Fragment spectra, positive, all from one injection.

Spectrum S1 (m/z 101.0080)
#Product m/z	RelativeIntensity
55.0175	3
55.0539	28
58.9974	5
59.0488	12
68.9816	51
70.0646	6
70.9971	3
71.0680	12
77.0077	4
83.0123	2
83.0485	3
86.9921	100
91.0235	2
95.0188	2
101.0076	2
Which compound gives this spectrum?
Reads as magnesium adduct ion (MgC2H5O3+). Observed at 11.4 min.

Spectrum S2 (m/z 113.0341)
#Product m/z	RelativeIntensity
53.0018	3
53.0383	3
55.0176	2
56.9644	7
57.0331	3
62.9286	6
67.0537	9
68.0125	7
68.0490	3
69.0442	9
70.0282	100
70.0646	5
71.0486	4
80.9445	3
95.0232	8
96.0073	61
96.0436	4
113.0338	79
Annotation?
Main product ions: 96.0073 C4H2NO2+, 95.0232 C4H3N2O+, 70.0282 C3H4NO+, 69.0442 C3H5N2+. [M+H]+ of C4H4N2O2; best candidate, uncertain: Uracil, O=c1cc[nH]c(=O)[nH]1. Class: Diazines. Observed at 11.4 min.
Chance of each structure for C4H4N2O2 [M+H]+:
Uracil, O=c1cc[nH]c(=O)[nH]1: 61%
not listed: 39%

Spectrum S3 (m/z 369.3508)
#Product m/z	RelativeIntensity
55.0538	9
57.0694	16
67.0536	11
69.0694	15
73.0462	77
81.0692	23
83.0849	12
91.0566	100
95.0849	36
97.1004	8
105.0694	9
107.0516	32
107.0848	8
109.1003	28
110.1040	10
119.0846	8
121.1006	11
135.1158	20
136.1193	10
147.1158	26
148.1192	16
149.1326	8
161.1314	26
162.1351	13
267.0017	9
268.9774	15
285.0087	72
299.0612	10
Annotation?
The ion is C27H45+. This scan alone may not settle the call. Some main peaks are unassigned, so the spectrum may be mixed. Observed at 11.4 min.

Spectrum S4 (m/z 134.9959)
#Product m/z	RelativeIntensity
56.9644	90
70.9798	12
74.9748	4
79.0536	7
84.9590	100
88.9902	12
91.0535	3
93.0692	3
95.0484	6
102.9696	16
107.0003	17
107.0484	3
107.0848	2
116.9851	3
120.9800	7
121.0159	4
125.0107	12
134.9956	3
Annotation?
Reads as calcium adduct ion (CaC2H7O4+). Observed at 11.4 min.

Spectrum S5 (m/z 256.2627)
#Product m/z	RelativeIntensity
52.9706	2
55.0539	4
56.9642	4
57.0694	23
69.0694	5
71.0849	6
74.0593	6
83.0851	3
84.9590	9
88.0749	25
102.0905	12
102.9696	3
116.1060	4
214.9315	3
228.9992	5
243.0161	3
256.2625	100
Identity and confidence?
Peaks explained: 102.0905 C5H12NO+, 88.0749 C4H10NO+, 74.0593 C3H8NO+, 71.0849 C5H11+, 69.0694 C5H9+, 57.0694 C4H9+. [M+H]+ of C16H33NO; probably Palmitamide, CCCCCCCCCCCCCCCC(N)=O or a near isomer. Class: Fatty Acyls. Observed at 11.4 min.
Chance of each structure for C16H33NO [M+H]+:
Palmitamide, CCCCCCCCCCCCCCCC(N)=O: 44%
not listed: 56%

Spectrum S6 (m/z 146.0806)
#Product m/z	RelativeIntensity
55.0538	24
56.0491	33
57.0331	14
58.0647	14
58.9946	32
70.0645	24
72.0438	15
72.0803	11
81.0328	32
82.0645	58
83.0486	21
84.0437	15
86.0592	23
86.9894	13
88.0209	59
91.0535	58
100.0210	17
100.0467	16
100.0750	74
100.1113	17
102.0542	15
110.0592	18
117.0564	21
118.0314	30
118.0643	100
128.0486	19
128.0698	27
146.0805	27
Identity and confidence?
Assigned ions: 128.0698 C6H10NO2+, 100.0750 C5H10NO+, 82.0645 C5H8N+, 81.0328 C5H5O+, 70.0645 C4H8N+, 56.0491 C3H6N+. Best ion formula, uncertain: C6H12NO3+. Observed at 11.4 min.

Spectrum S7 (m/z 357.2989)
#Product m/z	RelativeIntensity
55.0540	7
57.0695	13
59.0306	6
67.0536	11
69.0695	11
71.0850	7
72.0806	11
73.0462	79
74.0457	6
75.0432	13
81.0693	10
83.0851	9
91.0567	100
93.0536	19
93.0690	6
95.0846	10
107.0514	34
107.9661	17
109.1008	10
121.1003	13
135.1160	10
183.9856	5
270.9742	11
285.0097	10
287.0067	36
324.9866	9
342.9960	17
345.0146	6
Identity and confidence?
Fragments: 93.0536 C3H9O3+, 75.0432 C3H7O2+, 57.0695 C4H9+. Best ion formula, uncertain: C21H41O4+. Some main peaks are unassigned, so the spectrum may be mixed. Observed at 11.4 min.

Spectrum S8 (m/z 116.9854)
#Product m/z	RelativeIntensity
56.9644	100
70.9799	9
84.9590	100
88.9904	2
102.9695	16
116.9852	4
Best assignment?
Reads as inorganic or metal-containing ion. Observed at 11.4 min.

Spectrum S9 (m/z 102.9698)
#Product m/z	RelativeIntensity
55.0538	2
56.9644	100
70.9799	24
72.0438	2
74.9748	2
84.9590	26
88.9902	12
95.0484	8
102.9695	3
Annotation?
Reads as calcium adduct ion (CaCH3O3+). Observed at 11.4 min.

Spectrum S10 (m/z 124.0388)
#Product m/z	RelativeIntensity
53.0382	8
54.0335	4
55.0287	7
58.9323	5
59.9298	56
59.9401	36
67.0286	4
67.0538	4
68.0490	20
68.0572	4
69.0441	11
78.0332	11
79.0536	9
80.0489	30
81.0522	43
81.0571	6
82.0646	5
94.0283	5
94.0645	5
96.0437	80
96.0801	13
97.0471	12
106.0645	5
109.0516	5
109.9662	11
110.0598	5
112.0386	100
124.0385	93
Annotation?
Main product ions: 96.0437 C5H6NO+, 80.0489 C5H6N+, 78.0332 C5H4N+, 68.0490 C4H6N+. C6H6NO2+; most likely C6H5NO2 as [M+H]+. No structure assigned. Observed at 11.4 min.
Chance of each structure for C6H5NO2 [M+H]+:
nicotinic acid, O=C(O)c1cccnc1: 22%
5-hydroxypyridine-2-carbaldehyde, O=Cc1ccc(O)cn1: 11%
not listed: 67%

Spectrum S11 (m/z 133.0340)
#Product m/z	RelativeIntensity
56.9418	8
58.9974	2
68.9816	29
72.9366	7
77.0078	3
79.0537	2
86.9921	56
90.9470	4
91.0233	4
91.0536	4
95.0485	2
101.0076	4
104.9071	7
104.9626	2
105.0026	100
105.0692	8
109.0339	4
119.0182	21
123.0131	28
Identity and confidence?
Reads as magnesium adduct ion (MgC3H9O4+). Observed at 11.4 min.

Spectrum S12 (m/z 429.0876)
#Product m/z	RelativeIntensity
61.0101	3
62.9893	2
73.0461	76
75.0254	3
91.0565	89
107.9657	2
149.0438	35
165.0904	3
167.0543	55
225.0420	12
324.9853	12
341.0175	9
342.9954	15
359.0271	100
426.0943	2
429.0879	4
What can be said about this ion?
Reads as siloxane background ion. Observed at 11.4 min.

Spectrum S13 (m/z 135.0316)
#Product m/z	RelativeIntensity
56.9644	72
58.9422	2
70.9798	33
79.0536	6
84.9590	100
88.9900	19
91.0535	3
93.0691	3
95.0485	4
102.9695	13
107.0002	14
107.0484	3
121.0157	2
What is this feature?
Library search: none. No formula scored well. Mass differences fit C2H4 to 107.0002, C2H6O to 88.9900. Observed at 11.4 min.

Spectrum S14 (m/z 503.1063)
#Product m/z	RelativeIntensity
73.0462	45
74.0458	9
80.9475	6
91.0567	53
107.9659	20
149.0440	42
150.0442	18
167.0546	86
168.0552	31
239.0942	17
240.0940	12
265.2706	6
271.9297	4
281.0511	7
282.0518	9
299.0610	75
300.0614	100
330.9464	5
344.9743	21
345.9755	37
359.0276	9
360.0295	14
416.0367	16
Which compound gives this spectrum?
Reads as siloxane background ion. Observed at 11.4 min.

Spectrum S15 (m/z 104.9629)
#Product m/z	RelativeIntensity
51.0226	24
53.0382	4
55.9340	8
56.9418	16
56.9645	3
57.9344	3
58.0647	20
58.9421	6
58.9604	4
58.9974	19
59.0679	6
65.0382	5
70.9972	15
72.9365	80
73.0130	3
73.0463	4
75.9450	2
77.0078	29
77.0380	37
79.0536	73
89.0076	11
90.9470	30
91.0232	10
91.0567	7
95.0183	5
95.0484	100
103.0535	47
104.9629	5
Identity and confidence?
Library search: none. No formula scored well. Mass differences fit CH4O to 72.9365. Observed at 11.4 min.

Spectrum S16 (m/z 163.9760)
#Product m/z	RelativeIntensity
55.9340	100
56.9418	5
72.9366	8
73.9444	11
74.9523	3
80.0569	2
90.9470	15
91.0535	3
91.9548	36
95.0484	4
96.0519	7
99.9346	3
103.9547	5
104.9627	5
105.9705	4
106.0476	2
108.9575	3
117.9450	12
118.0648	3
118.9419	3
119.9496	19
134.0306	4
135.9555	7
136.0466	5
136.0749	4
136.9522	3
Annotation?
Reads as inorganic or metal-containing ion. Observed at 11.4 min.

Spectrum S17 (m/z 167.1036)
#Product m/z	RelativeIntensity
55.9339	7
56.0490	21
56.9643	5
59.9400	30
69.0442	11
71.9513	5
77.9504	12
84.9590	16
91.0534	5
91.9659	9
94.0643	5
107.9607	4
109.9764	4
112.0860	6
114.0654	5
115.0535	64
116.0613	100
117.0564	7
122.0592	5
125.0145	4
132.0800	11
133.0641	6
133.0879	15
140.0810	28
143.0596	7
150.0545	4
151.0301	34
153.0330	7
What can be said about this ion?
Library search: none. No formula scored well. Fragments with one fitting formula: 140.0810 C6H10N3O+, 112.0860 C5H10N3+, 91.0534 C7H7+. Observed at 11.4 min.

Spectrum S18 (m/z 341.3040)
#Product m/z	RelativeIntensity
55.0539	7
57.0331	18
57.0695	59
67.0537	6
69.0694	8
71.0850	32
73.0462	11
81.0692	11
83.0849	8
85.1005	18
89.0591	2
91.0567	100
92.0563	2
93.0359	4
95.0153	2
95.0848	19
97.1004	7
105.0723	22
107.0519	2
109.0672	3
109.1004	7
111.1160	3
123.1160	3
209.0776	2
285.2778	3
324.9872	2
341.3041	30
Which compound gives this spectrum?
The ion is C21H41O3+. Class: Glycerolipids. Observed at 11.5 min.

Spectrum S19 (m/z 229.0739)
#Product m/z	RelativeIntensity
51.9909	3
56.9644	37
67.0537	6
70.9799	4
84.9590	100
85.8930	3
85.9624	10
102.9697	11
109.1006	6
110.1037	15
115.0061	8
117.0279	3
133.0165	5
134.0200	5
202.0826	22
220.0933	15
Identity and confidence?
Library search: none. No formula scored well. Fragments with one fitting formula: 109.1006 C8H13+, 67.0537 C5H7+. Observed at 11.5 min.

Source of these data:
Species: Homo sapiens
Mass spectrometer: Orbitrap Fusion Lumos
Method: C18 HSS T3, positive mode
Extract: cold ethanol protein precipitation
Material: plasma (NIST SRM 1950)
Dataset: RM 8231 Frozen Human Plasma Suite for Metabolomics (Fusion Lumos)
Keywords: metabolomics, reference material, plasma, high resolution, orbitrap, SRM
